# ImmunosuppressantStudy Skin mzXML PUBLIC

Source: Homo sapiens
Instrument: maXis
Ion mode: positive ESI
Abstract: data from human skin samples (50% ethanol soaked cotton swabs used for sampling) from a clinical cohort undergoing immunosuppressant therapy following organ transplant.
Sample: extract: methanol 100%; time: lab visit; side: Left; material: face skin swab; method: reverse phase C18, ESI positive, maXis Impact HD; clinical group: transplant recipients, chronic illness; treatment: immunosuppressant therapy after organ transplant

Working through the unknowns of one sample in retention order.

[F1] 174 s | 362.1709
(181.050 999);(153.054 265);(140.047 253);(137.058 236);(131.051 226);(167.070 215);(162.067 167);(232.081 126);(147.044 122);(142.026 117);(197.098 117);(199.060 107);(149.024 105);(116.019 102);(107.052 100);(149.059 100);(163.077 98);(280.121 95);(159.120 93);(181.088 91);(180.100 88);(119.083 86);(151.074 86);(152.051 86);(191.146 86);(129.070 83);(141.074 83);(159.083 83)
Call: Tentative composition C18H24N3O5+. Another ion of the same compound would help confirm this.
Fragment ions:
  129.070 = C10H9+
  137.058 = C6H7N3O+•
  140.047 = C7H8O3+•
  142.026 = C6H6O4+•
  147.044 = C9H7O2+
  149.024 = C8H5O3+
  149.059 = C9H9O2+
  152.051 = C11H6N+
  153.054 = C8H9O3+
  162.067 = C8H8N3O+
  167.070 = C9H11O3+
  181.050 = C9H9O4+
  199.060 = C9H11O5+

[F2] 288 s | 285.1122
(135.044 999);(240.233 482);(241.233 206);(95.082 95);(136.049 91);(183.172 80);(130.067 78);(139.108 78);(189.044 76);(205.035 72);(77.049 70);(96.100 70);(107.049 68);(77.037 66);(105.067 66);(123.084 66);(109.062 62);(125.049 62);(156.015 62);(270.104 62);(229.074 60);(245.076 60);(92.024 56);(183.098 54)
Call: C17H17O4+; most likely C17H16O4 as [M+H]+. No structure assigned.
Fragment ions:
  107.049 = C7H7O+
  135.044 = C8H7O2+

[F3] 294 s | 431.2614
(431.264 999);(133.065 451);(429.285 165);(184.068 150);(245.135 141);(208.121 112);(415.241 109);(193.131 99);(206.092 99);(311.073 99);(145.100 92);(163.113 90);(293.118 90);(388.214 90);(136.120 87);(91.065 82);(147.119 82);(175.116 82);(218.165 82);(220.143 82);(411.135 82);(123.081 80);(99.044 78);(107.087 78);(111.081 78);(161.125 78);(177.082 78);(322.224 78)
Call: Small ions: 163.113 C11H15O+, 111.081 C7H11O+.

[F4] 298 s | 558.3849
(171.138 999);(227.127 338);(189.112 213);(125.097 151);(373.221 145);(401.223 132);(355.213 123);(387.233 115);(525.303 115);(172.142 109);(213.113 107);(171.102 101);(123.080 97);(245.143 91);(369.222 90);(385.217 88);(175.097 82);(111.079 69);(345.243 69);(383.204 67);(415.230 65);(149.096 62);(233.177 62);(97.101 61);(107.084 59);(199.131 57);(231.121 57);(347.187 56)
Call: C26H56NO11+; most likely C26H52O11 as [M+NH4]+. No structure assigned. This scan alone may not settle the call.
Structure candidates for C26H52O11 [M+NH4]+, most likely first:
  CCCCCCCC(=O)OCCOCCOCCOCCOCCOCCOCCOCCOCCO 0.33
  CCCCC(CC)C(=O)OCCOCCOCCOCCOCCOCCOCCOCCOCCO 0.15
  none of these 0.52
Fragment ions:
  97.101 = C7H13+
  123.080 = C8H11O+
  125.097 = C8H13O+
  149.096 = C10H13O+
  171.102 = C9H15O3+
  171.138 = C10H19O2+
  175.097 = C8H15O4+
  189.112 = C9H17O4+
  213.113 = C11H17O4+
  227.127 = C12H19O4+
  231.121 = C11H19O5+

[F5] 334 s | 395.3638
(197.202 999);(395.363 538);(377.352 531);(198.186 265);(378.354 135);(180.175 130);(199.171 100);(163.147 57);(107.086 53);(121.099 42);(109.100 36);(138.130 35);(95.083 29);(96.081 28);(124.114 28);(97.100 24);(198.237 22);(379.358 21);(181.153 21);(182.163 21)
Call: Tentative composition C24H47N2O2+.
Structure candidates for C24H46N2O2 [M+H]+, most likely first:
  1,14-diazacyclohexacosane-2,15-dione, O=C1CCCCCCCCCCCNC(=O)CCCCCCCCCCCN1 0.35
  none of these 0.65
Fragment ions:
  107.086 = C8H11+
  163.147 = C12H19+
  180.175 = C12H22N+
  197.202 = C12H25N2+
  198.186 = C12H24NO+
  377.352 = C24H45N2O+ loss of H2O
  395.363 = C24H47N2O2+ precursor

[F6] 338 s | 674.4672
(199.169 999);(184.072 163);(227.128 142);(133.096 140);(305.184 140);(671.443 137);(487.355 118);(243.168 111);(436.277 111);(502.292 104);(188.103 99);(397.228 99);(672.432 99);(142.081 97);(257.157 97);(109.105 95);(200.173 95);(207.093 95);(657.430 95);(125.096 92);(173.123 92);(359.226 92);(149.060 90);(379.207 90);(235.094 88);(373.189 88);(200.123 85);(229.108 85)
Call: Small ions: 133.096 C5H13N2O2+.

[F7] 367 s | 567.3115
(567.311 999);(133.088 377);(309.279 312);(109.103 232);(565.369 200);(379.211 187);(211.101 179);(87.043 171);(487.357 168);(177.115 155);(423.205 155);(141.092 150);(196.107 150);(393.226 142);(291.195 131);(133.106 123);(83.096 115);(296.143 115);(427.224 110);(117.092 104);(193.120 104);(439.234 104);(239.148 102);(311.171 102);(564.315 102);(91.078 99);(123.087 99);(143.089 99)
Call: Mass differences fit SO3 to 487.357. Small ions: 141.092 C8H13O2+, 117.092 C6H13O2+, 87.043 C4H7O2+.

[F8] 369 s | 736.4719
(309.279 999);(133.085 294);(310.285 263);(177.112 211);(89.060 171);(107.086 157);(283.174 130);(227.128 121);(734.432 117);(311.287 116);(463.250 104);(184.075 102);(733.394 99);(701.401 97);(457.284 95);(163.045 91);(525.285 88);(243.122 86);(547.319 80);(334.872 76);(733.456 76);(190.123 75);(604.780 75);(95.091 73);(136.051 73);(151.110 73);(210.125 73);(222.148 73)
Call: Small ions: 107.086 C8H11+, 89.060 C4H9O2+. Commonly read as 89.060 (polyethylene glycol unit), though other structures fit.

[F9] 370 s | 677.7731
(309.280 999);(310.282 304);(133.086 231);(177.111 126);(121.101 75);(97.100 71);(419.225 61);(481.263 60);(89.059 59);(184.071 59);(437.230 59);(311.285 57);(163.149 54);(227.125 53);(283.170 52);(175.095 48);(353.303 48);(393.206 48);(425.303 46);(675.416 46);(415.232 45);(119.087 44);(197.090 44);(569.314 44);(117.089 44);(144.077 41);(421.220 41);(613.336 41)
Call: Small ions: 163.149 C12H19+, 133.086 C6H13O3+, 121.101 C9H13+, 89.059 C4H9O2+. Commonly read as 133.086 (polyethylene glycol unit), though other structures fit.

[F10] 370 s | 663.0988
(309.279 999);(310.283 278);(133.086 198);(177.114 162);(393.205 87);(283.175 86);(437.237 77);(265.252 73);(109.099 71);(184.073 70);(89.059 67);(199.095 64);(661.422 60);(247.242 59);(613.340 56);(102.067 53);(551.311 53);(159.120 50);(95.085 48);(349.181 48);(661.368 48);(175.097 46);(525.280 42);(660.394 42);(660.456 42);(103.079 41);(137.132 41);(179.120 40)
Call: Small ions: 133.086 C6H13O3+, 89.059 C4H9O2+. Commonly read as 133.086 (polyethylene glycol unit), though other structures fit.

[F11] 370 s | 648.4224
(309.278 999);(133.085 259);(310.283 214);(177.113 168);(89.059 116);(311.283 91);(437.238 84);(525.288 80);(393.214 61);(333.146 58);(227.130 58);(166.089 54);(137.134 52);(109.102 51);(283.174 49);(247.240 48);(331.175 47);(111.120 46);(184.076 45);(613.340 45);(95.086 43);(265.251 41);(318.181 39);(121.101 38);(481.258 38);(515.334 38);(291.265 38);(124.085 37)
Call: Small ions: 109.102 C8H13+, 89.059 C4H9O2+.

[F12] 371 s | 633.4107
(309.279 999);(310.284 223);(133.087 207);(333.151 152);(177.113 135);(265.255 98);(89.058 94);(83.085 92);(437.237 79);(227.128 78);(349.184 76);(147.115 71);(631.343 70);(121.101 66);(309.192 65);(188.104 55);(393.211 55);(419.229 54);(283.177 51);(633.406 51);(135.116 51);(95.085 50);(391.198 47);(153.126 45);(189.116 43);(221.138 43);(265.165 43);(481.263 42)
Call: Small ions: 133.087 C6H13O3+, 121.101 C9H13+, 83.085 C6H11+. Commonly read as 133.087 (polyethylene glycol unit), though other structures fit.

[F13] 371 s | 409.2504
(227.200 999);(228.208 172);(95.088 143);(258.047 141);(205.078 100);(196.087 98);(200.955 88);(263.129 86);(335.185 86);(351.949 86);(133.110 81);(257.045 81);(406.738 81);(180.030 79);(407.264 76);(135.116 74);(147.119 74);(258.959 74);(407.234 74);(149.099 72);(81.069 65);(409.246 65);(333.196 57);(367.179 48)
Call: Small ions: 135.116 C10H15+, 81.069 C6H9+.

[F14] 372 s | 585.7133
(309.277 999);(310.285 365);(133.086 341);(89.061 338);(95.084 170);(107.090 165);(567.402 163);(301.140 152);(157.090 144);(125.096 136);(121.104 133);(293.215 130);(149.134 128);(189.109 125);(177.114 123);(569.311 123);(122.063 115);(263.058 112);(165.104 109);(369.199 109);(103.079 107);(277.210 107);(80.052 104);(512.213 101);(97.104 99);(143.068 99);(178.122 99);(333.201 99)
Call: Small ions: 89.061 C4H9O2+. Commonly read as 89.061 (polyethylene glycol unit), though other structures fit.

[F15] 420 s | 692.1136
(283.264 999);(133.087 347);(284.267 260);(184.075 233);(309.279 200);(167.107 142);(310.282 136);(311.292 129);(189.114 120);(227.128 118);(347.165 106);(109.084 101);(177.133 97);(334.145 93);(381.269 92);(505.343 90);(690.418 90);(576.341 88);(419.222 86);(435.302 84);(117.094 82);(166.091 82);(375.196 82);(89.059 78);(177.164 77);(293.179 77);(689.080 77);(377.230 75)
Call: Small ions: 133.087 C6H13O3+, 89.059 C4H9O2+. Commonly read as 133.087 (polyethylene glycol unit), though other structures fit.

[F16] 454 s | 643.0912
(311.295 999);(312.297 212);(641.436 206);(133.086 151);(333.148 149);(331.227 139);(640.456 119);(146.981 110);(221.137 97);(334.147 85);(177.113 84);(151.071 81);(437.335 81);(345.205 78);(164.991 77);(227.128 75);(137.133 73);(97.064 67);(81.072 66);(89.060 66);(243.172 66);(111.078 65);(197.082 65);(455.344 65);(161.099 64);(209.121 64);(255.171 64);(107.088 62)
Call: Small ions: 137.133 C10H17+, 89.060 C4H9O2+.

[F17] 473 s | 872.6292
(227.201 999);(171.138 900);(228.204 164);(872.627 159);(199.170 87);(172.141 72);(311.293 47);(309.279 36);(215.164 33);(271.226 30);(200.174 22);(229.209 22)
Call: Likely CCCCCCCCCCCC(=O)OCCOCCOCCOCCOCCOCCOCCOCCOCCOCCOCCOCCOC(=O)CCCCCCC or a close isomer (C44H86O15, [M+NH4]+).
Structure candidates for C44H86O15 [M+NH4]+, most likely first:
  CCCCCCCCCCCC(=O)OCCOCCOCCOCCOCCOCCOCCOCCOCCOCCOCCOCCOC(=O)CCCCCCC 0.75
  CCCCCCCCCCCC(=O)OCCOCCOCCOCCOCCOCCOCCOCCOCCOCCOCCOCCOC(=O)C(CC)CCCC 0.03
  none of these 0.22
Fragment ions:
  171.138 = C10H19O2+
  199.170 = C12H23O2+
  227.201 = C14H27O2+
  311.293 = C20H39O2+
  872.627 = C44H90NO15+ precursor

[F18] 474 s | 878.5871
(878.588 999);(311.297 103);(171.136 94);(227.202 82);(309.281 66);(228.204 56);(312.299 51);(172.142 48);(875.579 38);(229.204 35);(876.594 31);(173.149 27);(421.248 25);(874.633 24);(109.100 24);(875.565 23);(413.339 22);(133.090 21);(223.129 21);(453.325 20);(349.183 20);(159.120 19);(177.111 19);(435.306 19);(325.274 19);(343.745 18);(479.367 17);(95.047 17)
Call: Small ions: 109.100 C8H13+.

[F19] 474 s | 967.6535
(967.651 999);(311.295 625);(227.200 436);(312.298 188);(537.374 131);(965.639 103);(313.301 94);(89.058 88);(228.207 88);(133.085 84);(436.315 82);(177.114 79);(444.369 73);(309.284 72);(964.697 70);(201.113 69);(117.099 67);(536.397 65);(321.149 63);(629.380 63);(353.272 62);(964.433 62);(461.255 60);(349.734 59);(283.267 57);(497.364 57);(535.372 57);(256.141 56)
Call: C48H96NaO17+; most likely C48H96O17 as [M+Na]+. No structure assigned. Another ion of the same compound would help confirm this.
Fragment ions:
  133.085 = C6H13O3+
  201.113 = C10H17O4+
  227.200 = C14H27O2+
  311.295 = C20H39O2+
  321.149 = C21H21O3+
  461.255 = C26H37O7+
  497.364 = C32H49O4+
  967.651 = C48H96NaO17+ precursor
